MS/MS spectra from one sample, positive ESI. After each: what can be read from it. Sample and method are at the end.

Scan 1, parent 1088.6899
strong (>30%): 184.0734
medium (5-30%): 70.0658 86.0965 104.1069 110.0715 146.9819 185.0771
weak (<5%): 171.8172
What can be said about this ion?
Fragments with one fitting formula: 104.1069 C5H14NO+, 86.0965 C5H12N+, 70.0658 C4H8N+. Elutes at 6.0 min.

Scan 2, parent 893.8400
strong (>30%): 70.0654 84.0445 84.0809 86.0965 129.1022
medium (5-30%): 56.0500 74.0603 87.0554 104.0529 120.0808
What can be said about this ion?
Fragments with one fitting formula: 120.0808 C8H10N+, 87.0554 C3H7N2O+, 86.0965 C5H12N+, 84.0809 C5H10N+, 84.0445 C4H6NO+, 74.0603 C3H8NO+, 70.0654 C4H8N+, 56.0500 C3H6N+. Elutes at 12.0 min.

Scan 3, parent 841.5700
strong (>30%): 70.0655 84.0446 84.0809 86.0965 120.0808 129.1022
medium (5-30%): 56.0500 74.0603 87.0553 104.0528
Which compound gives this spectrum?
Fragments with one fitting formula: 129.1022 C6H13N2O+, 120.0808 C8H10N+, 87.0553 C3H7N2O+, 86.0965 C5H12N+, 84.0809 C5H10N+, 84.0446 C4H6NO+, 74.0603 C3H8NO+, 70.0655 C4H8N+, 56.0500 C3H6N+. Elutes at 12.0 min.

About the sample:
Organism: Mus musculus
Instrument: Q Exactive
Preparation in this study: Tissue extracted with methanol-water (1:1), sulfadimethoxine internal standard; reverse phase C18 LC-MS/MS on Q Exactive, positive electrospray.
This injection: extract: methanol-water (1:1); material: liver; method: reverse phase C18, positive ESI, Q Exactive
Data set: ABX 3D Mouse Plates 1-16
